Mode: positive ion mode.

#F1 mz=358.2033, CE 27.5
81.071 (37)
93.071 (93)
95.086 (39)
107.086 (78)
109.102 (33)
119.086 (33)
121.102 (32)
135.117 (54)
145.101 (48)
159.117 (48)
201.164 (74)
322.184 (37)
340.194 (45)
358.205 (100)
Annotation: Mass differences fit 2 H2O to 322.184. Low-mass fragments fit 159.117 C12H15+, 145.101 C11H13+, 135.117 C10H15+, 121.102 C9H13+, 119.086 C9H11+, 109.102 C8H13+, 107.086 C8H11+, 95.086 C7H11+, 93.071 C7H9+. No formula scored well. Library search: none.

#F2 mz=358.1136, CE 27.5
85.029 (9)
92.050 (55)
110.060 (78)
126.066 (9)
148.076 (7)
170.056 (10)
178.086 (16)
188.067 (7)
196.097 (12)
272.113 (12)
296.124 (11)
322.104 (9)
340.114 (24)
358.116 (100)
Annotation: C15H20NO9+; most likely C15H19NO9 as [M+H]+. No structure assigned.
Fragment ions: 85.029 = C4H5O2+ | 92.050 = C6H6N+ | 110.060 = C6H8NO+ | 148.076 = C9H10NO+ | 178.086 = C10H12NO2+ | 196.097 = C10H14NO3+ | 272.113 = C12H18NO6+ (C3H2O3 lost) | 358.116 = C15H20NO9+ precursor
Candidates for C15H19NO9 [M+H]+, with the chance of each: Nc1ccc(OC2OC(COC(=O)CC(=O)O)C(O)C(O)C2O)cc1, p=0.30 | O=C(O)CC(=O)OCC1OC(OCc2cccnc2)C(O)C(O)C1O (in silico), p=0.04 | none of these, p=0.66

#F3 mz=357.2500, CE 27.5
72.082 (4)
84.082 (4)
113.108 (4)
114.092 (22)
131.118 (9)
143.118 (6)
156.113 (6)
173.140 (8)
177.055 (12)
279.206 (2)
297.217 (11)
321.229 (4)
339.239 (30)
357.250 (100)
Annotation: C17H33N4O4+; most likely C17H32N4O4 as [M+H]+. No structure assigned.
Fragment ions: 72.082 = C4H10N+ | 84.082 = C5H10N+ | 113.108 = C6H13N2+ | 114.092 = C6H12NO+ | 131.118 = C6H15N2O+ | 143.118 = C7H15N2O+ | 156.113 = C7H14N3O+ | 173.140 = C7H17N4O+ | 177.055 = C10H9O3+ | 297.217 = C16H29N2O3+ (CH4N2O lost) | 321.229 = C17H29N4O2+ (2 H2O lost) | 339.239 = C17H31N4O3+ (H2O lost) | 357.250 = C17H33N4O4+ precursor

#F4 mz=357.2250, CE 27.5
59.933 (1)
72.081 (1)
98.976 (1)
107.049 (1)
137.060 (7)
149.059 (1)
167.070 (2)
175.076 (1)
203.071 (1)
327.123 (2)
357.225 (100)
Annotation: Low-mass fragments fit 107.049 C7H7O+, 72.081 C4H10N+. No formula scored well. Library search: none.

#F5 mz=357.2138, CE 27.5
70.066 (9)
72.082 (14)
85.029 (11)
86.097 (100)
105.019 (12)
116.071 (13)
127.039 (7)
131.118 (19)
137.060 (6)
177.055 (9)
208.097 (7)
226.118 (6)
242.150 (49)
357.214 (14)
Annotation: [M+H]+ of C16H28N4O5; a weak lead is Ile-Gln-Pro, CCC(C)C(N)C(=O)NC(CCC(N)=O)C(=O)N1CCCC1C(=O)O or something close to it. Class: Carboxylic acids and derivatives.
Fragment ions: 70.066 = C4H8N+ | 72.082 = C4H10N+ | 85.029 = C4H5O2+ | 86.097 = C5H12N+ | 116.071 = C5H10NO2+ | 127.039 = C6H7O3+ | 131.118 = C6H15N2O+ | 137.060 = C8H9O2+ | 177.055 = C10H9O3+ | 208.097 = C11H14NO3+ | 226.118 = C10H16N3O3+ | 242.150 = C11H20N3O3+ | 357.214 = C16H29N4O5+ precursor

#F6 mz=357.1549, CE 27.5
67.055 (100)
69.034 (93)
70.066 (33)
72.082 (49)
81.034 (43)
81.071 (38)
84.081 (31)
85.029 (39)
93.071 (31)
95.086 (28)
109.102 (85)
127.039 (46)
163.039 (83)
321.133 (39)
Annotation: Mass differences fit 2 H2O to 321.133. Low-mass fragments fit 127.039 C6H7O3+, 109.102 C8H13+, 95.086 C7H11+, 93.071 C7H9+, 85.029 C4H5O2+, 84.081 C5H10N+, 81.071 C6H9+. No formula scored well. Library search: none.

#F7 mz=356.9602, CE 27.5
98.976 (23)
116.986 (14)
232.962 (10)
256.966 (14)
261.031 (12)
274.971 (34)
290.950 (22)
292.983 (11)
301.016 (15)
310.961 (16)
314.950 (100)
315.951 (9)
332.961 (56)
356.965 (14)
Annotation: Ion formula probably C14H8Cl3N2O3+.

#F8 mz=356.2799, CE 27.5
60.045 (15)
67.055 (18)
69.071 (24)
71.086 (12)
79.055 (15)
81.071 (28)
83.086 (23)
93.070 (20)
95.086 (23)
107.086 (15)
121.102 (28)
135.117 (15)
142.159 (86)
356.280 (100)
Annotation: C20H38NO4+; most likely C20H37NO4 as [M+H]+. No structure assigned.
Fragment ions: 60.045 = C2H6NO+ | 67.055 = C5H7+ | 69.071 = C5H9+ | 71.086 = C5H11+ | 79.055 = C6H7+ | 81.071 = C6H9+ | 83.086 = C6H11+ | 93.070 = C7H9+ | 95.086 = C7H11+ | 107.086 = C8H11+ | 121.102 = C9H13+ | 135.117 = C10H15+ | 142.159 = C9H20N+ | 356.280 = C20H38NO4+ precursor

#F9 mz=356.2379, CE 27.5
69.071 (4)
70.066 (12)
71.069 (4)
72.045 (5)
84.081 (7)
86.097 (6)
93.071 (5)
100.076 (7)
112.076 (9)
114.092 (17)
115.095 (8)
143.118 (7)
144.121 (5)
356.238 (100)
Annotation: Low-mass fragments fit 143.118 C7H15N2O+, 114.092 C6H12NO+, 112.076 C6H10NO+, 100.076 C5H10NO+, 93.071 C7H9+, 86.097 C5H12N+, 84.081 C5H10N+. No formula scored well. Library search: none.

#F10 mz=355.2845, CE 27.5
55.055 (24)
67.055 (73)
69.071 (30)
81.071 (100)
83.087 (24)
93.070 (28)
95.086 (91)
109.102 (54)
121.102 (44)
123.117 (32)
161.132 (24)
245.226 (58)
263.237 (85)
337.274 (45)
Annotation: C21H39O4+; most likely C21H38O4 as [M+H]+. No structure assigned.
Fragment ions: 55.055 = C4H7+ | 67.055 = C5H7+ | 69.071 = C5H9+ | 81.071 = C6H9+ | 83.087 = C6H11+ | 93.070 = C7H9+ | 95.086 = C7H11+ | 109.102 = C8H13+ | 121.102 = C9H13+ | 123.117 = C9H15+ | 161.132 = C12H17+ | 245.226 = C18H29+ | 263.237 = C18H31O+ (C3H8O3 lost) | 337.274 = C21H37O3+ (H2O lost)

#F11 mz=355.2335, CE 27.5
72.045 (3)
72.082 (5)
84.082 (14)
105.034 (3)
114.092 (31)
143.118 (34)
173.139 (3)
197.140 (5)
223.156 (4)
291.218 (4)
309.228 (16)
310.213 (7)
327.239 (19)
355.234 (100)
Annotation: Mass differences fit CO to 327.239, CH3NO to 310.213, CH2O2 to 309.228, CH2O2 + H2O to 291.218. Low-mass fragments fit 143.118 C7H15N2O+, 114.092 C6H12NO+, 84.082 C5H10N+. Tentative formulas, best first: C17H31N4O4+ (85% of fragment height). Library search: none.

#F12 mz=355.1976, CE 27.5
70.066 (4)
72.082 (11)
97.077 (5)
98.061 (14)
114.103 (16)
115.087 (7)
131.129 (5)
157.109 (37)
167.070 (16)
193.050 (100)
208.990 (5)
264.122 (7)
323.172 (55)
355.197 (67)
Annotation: Ion formula probably C16H27N4O5+.
Fragment ions: 70.066 = C4H8N+ | 72.082 = C4H10N+ | 97.077 = C5H9N2+ | 98.061 = C5H8NO+ | 114.103 = C5H12N3+ | 115.087 = C5H11N2O+ | 131.129 = C5H15N4+ | 157.109 = C6H13N4O+ | 167.070 = C9H11O3+ | 193.050 = C10H9O4+ | 323.172 = C15H23N4O4+ (CH4O lost) | 355.197 = C16H27N4O5+ precursor

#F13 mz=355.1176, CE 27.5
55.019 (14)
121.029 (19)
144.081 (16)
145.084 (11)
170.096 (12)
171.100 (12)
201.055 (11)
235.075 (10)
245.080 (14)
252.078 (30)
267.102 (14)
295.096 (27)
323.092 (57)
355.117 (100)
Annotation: C20H19O6+; most likely C20H18O6 as [M+H]+. No structure assigned.
Fragment ions: 55.019 = C3H3O+ | 121.029 = C7H5O2+ | 201.055 = C12H9O3+ | 235.075 = C16H11O2+ | 245.080 = C14H13O4+ | 252.078 = C16H12O3+• | 267.102 = C17H15O3+ (C3H4O3 lost) | 295.096 = C18H15O4+ (C2H4O2 lost) | 323.092 = C19H15O5+ (CH4O lost) | 355.117 = C20H19O6+ precursor
Candidates for C20H18O6 [M+H]+, with the chance of each: COC1=C(c2ccc(O)cc2)C2(CO2)C(OC)(c2ccc(O)cc2)C1=O, p=0.07 | 3-Hydroxyterphenyllin, COc1cc(-c2ccc(O)cc2)c(OC)c(O)c1-c1ccc(O)c(O)c1, p=0.03 | none of these, p=0.90

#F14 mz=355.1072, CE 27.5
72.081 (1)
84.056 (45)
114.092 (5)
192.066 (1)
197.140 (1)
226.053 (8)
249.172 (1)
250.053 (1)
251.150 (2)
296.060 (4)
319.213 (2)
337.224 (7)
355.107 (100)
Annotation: Low-mass fragments fit 114.092 C6H12NO+. Tentative formulas, best first: C14H19N4O5S+ (79% of fragment height). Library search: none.

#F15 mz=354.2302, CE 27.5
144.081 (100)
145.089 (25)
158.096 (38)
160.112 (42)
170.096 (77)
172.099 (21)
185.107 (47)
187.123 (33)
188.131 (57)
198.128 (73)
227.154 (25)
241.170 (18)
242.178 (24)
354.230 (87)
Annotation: Low-mass fragments fit 160.112 C11H14N+, 144.081 C10H10N+. No formula scored well. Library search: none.

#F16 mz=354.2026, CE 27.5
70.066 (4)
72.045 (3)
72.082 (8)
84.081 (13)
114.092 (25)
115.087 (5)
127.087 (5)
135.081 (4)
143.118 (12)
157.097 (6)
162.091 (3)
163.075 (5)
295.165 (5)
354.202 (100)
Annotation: Ion formula probably C17H28N3O5+.
Fragment ions: 70.066 = C4H8N+ | 72.045 = C3H6NO+ | 72.082 = C4H10N+ | 84.081 = C5H10N+ | 114.092 = C6H12NO+ | 115.087 = C5H11N2O+ | 127.087 = C6H11N2O+ | 135.081 = C9H11O+ | 143.118 = C7H15N2O+ | 157.097 = C7H13N2O2+ | 162.091 = C10H12NO+ | 163.075 = C10H11O2+ | 295.165 = C15H23N2O4+ (C2H5NO lost) | 354.202 = C17H28N3O5+ precursor

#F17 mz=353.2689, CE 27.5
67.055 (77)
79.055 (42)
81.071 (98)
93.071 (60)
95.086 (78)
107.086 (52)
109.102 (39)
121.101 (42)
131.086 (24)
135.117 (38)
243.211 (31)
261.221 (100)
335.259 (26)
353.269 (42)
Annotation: A weak lead: MG 18:3, C21H36O4, [M+H]+.
Fragment ions: 67.055 = C5H7+ | 79.055 = C6H7+ | 81.071 = C6H9+ | 93.071 = C7H9+ | 95.086 = C7H11+ | 107.086 = C8H11+ | 109.102 = C8H13+ | 121.101 = C9H13+ | 131.086 = C10H11+ | 135.117 = C10H15+ | 243.211 = C18H27+ | 261.221 = C18H29O+ (C3H8O3 lost) | 335.259 = C21H35O3+ (H2O lost) | 353.269 = C21H37O4+ precursor

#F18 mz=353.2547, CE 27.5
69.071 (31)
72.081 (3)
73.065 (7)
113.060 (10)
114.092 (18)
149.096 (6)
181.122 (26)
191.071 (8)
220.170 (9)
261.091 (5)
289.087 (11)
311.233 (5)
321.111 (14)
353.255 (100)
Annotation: Low-mass fragments fit 149.096 C10H13O+, 114.092 C6H12NO+, 113.060 C6H9O2+, 73.065 C4H9O+, 72.081 C4H10N+. No formula scored well. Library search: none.

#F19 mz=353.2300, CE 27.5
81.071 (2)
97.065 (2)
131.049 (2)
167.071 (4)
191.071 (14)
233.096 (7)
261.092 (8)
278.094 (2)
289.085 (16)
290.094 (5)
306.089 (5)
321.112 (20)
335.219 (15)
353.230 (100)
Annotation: Mass differences fit H2O to 335.219. Low-mass fragments fit 97.065 C6H9O+, 81.071 C6H9+. No formula scored well. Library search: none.

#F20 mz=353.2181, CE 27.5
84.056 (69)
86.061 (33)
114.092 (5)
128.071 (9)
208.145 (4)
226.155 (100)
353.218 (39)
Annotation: Tentative formulas, best first: C17H29N4O4+ (100% of fragment height). The first would be C17H28N4O4 as [M+H]+. If C17H29N4O4+: fragments: 226.155 C11H20N3O2+, 208.145 C11H18N3O+, 128.071 C6H10NO2+, 114.092 C6H12NO+, 86.061 C4H8NO+, 84.056 C3H6N3+. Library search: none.

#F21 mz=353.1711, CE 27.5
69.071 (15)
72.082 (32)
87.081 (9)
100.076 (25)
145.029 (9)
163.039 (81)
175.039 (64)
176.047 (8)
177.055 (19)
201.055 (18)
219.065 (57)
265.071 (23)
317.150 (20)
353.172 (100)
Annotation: Ion formula probably C17H25N2O6+. The call may need more than this one scan.
Fragment ions: 69.071 = C5H9+ | 72.082 = C4H10N+ | 87.081 = C5H11O+ | 100.076 = C5H10NO+ | 145.029 = C9H5O2+ | 163.039 = C9H7O3+ | 175.039 = C10H7O3+ | 177.055 = C10H9O3+ | 219.065 = C12H11O4+ | 265.071 = C13H13O6+ (C4H12N2 lost) | 317.150 = C17H21N2O4+ (2 H2O lost) | 353.172 = C17H25N2O6+ precursor

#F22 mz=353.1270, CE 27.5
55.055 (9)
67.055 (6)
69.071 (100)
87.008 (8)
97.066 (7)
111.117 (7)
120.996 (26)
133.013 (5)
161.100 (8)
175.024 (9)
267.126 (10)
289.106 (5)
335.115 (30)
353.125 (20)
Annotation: Mass differences fit C3H2O3 to 267.126. Low-mass fragments fit 111.117 C8H15+, 97.066 C6H9O+. No formula scored well. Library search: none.

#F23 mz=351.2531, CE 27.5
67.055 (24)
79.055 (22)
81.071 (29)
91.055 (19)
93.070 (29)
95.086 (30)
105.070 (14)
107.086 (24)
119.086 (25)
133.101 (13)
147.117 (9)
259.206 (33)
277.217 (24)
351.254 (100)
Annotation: C21H35O4+; most likely C21H34O4 as [M+H]+. No structure assigned.
Fragment ions: 67.055 = C5H7+ | 79.055 = C6H7+ | 81.071 = C6H9+ | 91.055 = C7H7+ | 93.070 = C7H9+ | 95.086 = C7H11+ | 105.070 = C8H9+ | 107.086 = C8H11+ | 119.086 = C9H11+ | 133.101 = C10H13+ | 147.117 = C11H15+ | 259.206 = C18H27O+ (C3H8O3 lost) | 277.217 = C18H29O2+ (C3H6O2 lost) | 351.254 = C21H35O4+ precursor

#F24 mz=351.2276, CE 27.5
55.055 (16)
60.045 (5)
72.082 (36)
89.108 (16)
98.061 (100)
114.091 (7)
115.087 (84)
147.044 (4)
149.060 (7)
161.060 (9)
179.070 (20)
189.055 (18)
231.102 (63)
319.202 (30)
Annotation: Mass differences fit CH4O to 319.202. Low-mass fragments fit 115.087 C5H11N2O+, 114.091 C6H12NO+, 98.061 C5H8NO+, 89.108 C4H13N2+. Tentative formulas, best first: C19H31N2O4+ (70% of fragment height). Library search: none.

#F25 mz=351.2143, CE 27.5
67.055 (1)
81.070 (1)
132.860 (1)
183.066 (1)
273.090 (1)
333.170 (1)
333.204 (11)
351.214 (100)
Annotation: Ion formula probably C18H32NaO5+.
Fragment ions: 67.055 = C5H7+ | 81.070 = C6H9+ | 183.066 = C9H11O4+ | 333.204 = C18H30NaO4+ (H2O lost) | 351.214 = C18H32NaO5+ precursor

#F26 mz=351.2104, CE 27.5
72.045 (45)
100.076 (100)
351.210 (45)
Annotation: C19H31N2O2S+; most likely C19H30N2O2S as [M+H]+. No structure assigned.
Fragment ions: 72.045 = C3H6NO+ | 100.076 = C5H10NO+ | 351.210 = C19H31N2O2S+ precursor

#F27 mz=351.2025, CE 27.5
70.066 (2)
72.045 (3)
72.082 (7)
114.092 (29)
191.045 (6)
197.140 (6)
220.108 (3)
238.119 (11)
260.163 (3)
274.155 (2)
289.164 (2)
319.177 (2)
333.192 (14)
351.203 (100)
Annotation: C17H27N4O4+; most likely C17H26N4O4 as [M+H]+. No structure assigned.
Fragment ions: 70.066 = C4H8N+ | 72.045 = C3H6NO+ | 72.082 = C4H10N+ | 114.092 = C6H12NO+ | 191.045 = C9H7N2O3+ | 197.140 = C9H17N4O+ | 220.108 = C11H14N3O2+ | 238.119 = C11H16N3O3+ | 274.155 = C15H20N3O2+ (C2H7NO2 lost) | 319.177 = C16H23N4O3+ (CH4O lost) | 333.192 = C17H25N4O3+ (H2O lost) | 351.203 = C17H27N4O4+ precursor

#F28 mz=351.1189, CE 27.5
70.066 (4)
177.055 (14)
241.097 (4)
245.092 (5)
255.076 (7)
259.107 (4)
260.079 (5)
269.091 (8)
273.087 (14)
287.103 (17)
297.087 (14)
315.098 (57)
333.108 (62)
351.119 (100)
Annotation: C16H19N2O7+; most likely C16H18N2O7 as [M+H]+. No structure assigned.
Fragment ions: 70.066 = C4H8N+ | 177.055 = C10H9O3+ | 241.097 = C14H13N2O2+ | 245.092 = C13H13N2O3+ | 255.076 = C14H11N2O3+ (C2H8O4 lost) | 273.087 = C14H13N2O4+ (C2H6O3 lost) | 287.103 = C15H15N2O4+ (CH2O2 + H2O lost) | 297.087 = C16H13N2O4+ (3 H2O lost) | 315.098 = C16H15N2O5+ (2 H2O lost) | 333.108 = C16H17N2O6+ (H2O lost) | 351.119 = C16H19N2O7+ precursor

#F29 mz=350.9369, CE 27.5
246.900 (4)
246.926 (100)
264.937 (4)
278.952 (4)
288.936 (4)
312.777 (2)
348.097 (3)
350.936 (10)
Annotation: Reads as inorganic or metal-containing ion.

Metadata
Study organism: Selaginella moellendorffii
MS platform: Q Exactive
Data set: Reference metabolome of Selaginella moellendorffii, several tissues, redundant spectra removed
